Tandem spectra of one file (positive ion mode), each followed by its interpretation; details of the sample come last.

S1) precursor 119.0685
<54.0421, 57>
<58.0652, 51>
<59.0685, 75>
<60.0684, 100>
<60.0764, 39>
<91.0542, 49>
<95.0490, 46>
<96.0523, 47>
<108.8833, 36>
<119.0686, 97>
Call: The ion is C8H8N+. What was isolated is the M+1 isotope of that ion. The spectrum may be mixed. RT 7.4 min. Collision energy 57.

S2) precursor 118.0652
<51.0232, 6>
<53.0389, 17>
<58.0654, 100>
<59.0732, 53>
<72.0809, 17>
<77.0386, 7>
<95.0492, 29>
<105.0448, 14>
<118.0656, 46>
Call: The ion is C8H8N+. The spectrum may be mixed. RT 7.4 min. Collision energy 57.

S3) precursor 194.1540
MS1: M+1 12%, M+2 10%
<53.0389, 1> (C4H5+)
<55.0181, 1> (C3H3O+)
<55.0544, 1> (C4H7+)
<56.0496, 2> (C3H6N+)
<58.0653, 1> (C3H8N+)
<67.0544, 5> (C5H7+)
<70.0652, 5> (C4H8N+)
<79.0543, 4> (C6H7+)
<81.0699, 4> (C6H9+)
<84.0441, 2> (C4H6NO+)
<84.0808, 2> (C5H10N+)
<91.0540, 3> (C7H7+)
<93.0698, 3> (C7H9+)
<95.0491, 2> (C6H7O+ (C6H13N lost))
<95.0854, 1> (C7H11+ (C5H9NO lost))
<98.0600, 3> (C5H8NO+ (C7H12 lost))
<98.0963, 1> (C6H12N+ (C6H8O lost))
<105.0445, 1>
<107.0490, 3> (C7H7O+ (C5H13N lost))
<135.0445, 4>
<167.0626, 1>
<176.1431, 1> (C12H18N+ (H2O lost))
<194.1540, 100> (C12H20NO+ (precursor))
Call: Likely formula C12H19NO ([M+H]+, ion C12H20NO+). Confidence 0.75. RT 7.4 min. Collision energy 57.
Chance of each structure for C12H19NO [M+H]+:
  1-azatricyclo[7.3.1.05,13]tridecan-2-one, O=C1CCC2CCCC3CCCN1C32 (17%)
  none of these (83%)

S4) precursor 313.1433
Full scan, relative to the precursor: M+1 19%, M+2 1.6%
<65.0387, 15> (C5H5+)
<91.0543, 100> (C7H7+)
<149.0233, 26> (C8H5O3+)
Call: [M+H]+ of C19H20O4; probably Benzyl butyl phthalate, CCCCOC(=O)c1ccccc1C(=O)OCc1ccccc1 or a near isomer. Confidence 0.85. RT 7.4 min. Collision energy 57.
Chance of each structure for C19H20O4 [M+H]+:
  Benzyl butyl phthalate, CCCCOC(=O)c1ccccc1C(=O)OCc1ccccc1 (85%)
  none of these (15%)

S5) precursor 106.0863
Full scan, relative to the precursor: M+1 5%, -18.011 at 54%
<70.0652, 82> (C4H8N+ (2 H2O lost))
<88.0757, 100> (C4H10NO+ (H2O lost))
<106.0863, 92> (C4H12NO2+ (precursor))
Call: [M+H]+ of C4H11NO2; probably Diethanolamine, OCCNCCO or a near isomer. Confidence 0.82. RT 7.4 min. Collision energy 57.
Chance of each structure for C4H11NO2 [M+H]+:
  Diethanolamine, OCCNCCO (43%)
  none of these (57%)

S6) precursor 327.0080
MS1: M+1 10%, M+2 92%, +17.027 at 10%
<98.9842, 100>
<174.9920, 15>
<250.9993, 5> (C6H14Cl2O4P+ (C3H5Cl lost))
Call: Best ion formula, uncertain: C9H19Cl3O4P+. Confidence 0.80. RT 7.4 min. Collision energy 57.
Chance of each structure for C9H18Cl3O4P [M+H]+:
  Tris(2-chloropropyl) phosphate, CC(Cl)COP(=O)(OCC(C)Cl)OCC(C)Cl (39%)
  Tris(1-chloro-2-propyl)phosphate, CC(CCl)OP(=O)(OC(C)CCl)OC(C)CCl (17%)
  bis(1-chloropropan-2-yl) 2-chloropropyl phosphate, CC(Cl)COP(=O)(OC(C)CCl)OC(C)CCl (6%)
  1-chloropropan-2-yl bis(2-chloropropyl) phosphate, CC(Cl)COP(=O)(OCC(C)Cl)OC(C)CCl (4%)
  Tris(3-chloropropyl) phosphate, O=P(OCCCCl)(OCCCCl)OCCCCl (4%)
  none of these (30%)

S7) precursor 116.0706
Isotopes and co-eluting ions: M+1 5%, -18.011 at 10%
<70.0652, 100> (C4H8N+ (CH2O2 lost))
<72.0445, 6> (C3H6NO+ (C2H4O lost))
<74.0966, 7>
<103.8996, 7>
<116.0708, 39> (C5H10NO2+ (precursor))
Call: Likely formula C5H9NO2 ([M+H]+, ion C5H10NO2+). Likely class: Carboxylic acids and derivatives. Confidence 0.83. RT 7.4 min. Collision energy 57.
Chance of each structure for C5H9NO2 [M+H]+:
  Proline, O=C(O)C1CCCN1 (36%)
  none of these (64%)

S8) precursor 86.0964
<58.0653, 10> (C3H8N+ (C2H4 lost))
<69.0698, 14> (C5H9+ (NH3 lost))
<86.0964, 100> (C5H12N+ (precursor))
Call: Likely formula C5H11N ([M+H]+, ion C5H12N+). Confidence 0.87. RT 7.4 min. Collision energy 57.

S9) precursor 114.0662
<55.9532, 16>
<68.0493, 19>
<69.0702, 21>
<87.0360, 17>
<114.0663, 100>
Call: The ion is C4H8N3O+. A better scan would help confirm this. The spectrum may be mixed. RT 7.5 min. Collision energy 57.

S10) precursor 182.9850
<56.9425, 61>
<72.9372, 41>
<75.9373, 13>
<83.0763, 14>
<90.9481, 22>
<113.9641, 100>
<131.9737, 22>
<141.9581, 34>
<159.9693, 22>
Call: Reads as inorganic or metal-containing ion. Confidence 0.80. RT 7.5 min. Collision energy 57.

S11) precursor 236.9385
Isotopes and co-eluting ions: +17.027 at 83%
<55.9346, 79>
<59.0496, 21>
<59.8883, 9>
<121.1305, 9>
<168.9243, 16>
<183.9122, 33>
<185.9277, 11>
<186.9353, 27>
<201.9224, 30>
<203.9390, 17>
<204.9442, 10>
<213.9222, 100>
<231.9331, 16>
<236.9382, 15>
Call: Reads as inorganic or metal-containing ion. Confidence 0.80. RT 7.5 min. Collision energy 57.

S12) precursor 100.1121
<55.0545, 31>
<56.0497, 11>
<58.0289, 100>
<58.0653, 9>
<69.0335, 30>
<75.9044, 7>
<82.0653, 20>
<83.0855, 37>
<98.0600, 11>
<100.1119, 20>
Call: The ion is C6H14N+. A better scan would help confirm this. The spectrum may be mixed. RT 7.5 min. Collision energy 57.

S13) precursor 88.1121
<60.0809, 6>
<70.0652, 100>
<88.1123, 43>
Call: The ion is C5H14N+. The spectrum may be mixed. RT 7.5 min. Collision energy 57.

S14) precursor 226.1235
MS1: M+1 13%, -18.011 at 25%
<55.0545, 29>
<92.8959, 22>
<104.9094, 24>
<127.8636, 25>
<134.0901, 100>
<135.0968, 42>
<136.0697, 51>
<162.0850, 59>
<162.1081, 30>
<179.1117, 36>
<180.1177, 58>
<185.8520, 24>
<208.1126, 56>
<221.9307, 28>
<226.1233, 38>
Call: Neutral losses: H2O to 208.1126, CH2O2 to 180.1177, CH2O2 + H2O to 162.1081. Low-mass fragments fit 55.0545 C4H7+. RT 7.5 min. Collision energy 57.

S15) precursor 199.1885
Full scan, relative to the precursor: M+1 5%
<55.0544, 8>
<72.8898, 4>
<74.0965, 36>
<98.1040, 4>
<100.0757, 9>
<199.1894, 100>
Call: Tentatively Azacyclotridecan-2-one, O=C1CCCCCCCCCCCN1 (C12H23NO, [M+H]+). What was isolated is the M+1 isotope of that ion. Confidence 0.57. RT 7.5 min. Collision energy 57.

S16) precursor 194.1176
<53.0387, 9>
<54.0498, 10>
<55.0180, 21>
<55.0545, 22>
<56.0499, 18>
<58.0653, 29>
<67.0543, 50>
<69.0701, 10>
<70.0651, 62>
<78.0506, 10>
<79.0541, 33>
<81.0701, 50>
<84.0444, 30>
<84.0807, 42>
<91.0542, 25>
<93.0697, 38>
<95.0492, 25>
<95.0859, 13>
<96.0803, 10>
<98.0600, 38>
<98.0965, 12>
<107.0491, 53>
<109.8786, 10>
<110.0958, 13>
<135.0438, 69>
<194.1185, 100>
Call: Neutral losses: C3H9N to 135.0438. Low-mass fragments fit 107.0491 C7H7O+, 98.0965 C6H12N+, 98.0600 C5H8NO+, 95.0859 C7H11+, 95.0492 C6H7O+, 93.0697 C7H9+, 91.0542 C7H7+, 84.0807 C5H10N+, 84.0444 C4H6NO+, 81.0701 C6H9+, 79.0541 C6H7+, 70.0651 C4H8N+, 69.0701 C5H9+, 67.0543 C5H7+, 58.0653 C3H8N+, 56.0499 C3H6N+, 55.0545 C4H7+, 55.0180 C3H3O+, 53.0387 C4H5+. Often a marker: 91.0542 (benzyl or tropylium), 84.0807 (lysine or pipecolate immonium), 84.0444 (glutamate or glutamine fragment); isomers are possible. The spectrum may be mixed. RT 7.5 min. Collision energy 57.

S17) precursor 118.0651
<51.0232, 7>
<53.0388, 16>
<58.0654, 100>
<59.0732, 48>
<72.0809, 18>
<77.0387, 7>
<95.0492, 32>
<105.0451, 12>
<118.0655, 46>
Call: The ion is C8H8N+. The spectrum may be mixed. RT 7.5 min. Collision energy 57.

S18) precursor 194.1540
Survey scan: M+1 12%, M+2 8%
<53.0387, 1> (C4H5+)
<55.0180, 1> (C3H3O+)
<55.0544, 2> (C4H7+)
<56.0497, 1> (C3H6N+)
<58.0653, 1> (C3H8N+)
<67.0543, 3> (C5H7+)
<69.0697, 1> (C5H9+)
<70.0652, 3> (C4H8N+)
<79.0544, 3> (C6H7+)
<81.0697, 3> (C6H9+)
<84.0445, 1> (C4H6NO+)
<84.0807, 2> (C5H10N+)
<91.0543, 1> (C7H7+)
<93.0699, 2> (C7H9+)
<95.0490, 1> (C6H7O+ (C6H13N lost))
<95.0855, 1> (C7H11+ (C5H9NO lost))
<98.0600, 2> (C5H8NO+ (C7H12 lost))
<98.0962, 1> (C6H12N+ (C6H8O lost))
<107.0492, 4> (C7H7O+ (C5H13N lost))
<135.0439, 4>
<148.1127, 1> (C10H14N+ (C2H6O lost))
<194.1539, 100> (C12H20NO+ (precursor))
Call: Likely formula C12H19NO ([M+H]+, ion C12H20NO+). Confidence 0.75. RT 7.5 min. Collision energy 57.
Chance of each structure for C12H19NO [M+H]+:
  1-azatricyclo[7.3.1.05,13]tridecan-2-one, O=C1CCC2CCCC3CCCN1C32 (17%)
  none of these (83%)

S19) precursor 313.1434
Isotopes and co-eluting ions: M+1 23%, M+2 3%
<65.0386, 11> (C5H5+)
<91.0543, 100> (C7H7+)
<149.0234, 32> (C8H5O3+)
Call: [M+H]+ of C19H20O4; probably Benzyl butyl phthalate, CCCCOC(=O)c1ccccc1C(=O)OCc1ccccc1 or a near isomer. Likely class: Benzene and substituted derivatives. Confidence 0.85. RT 7.5 min. Collision energy 57.
Chance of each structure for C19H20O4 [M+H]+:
  Benzyl butyl phthalate, CCCCOC(=O)c1ccccc1C(=O)OCc1ccccc1 (85%)
  none of these (15%)

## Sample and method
Mass spectrometer: Thermo Q Exactive HF hybrid Orbitrap
Study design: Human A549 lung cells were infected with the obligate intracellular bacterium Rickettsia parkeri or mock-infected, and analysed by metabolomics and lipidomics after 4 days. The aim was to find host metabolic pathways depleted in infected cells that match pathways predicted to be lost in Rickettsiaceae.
Run type: blank
Project: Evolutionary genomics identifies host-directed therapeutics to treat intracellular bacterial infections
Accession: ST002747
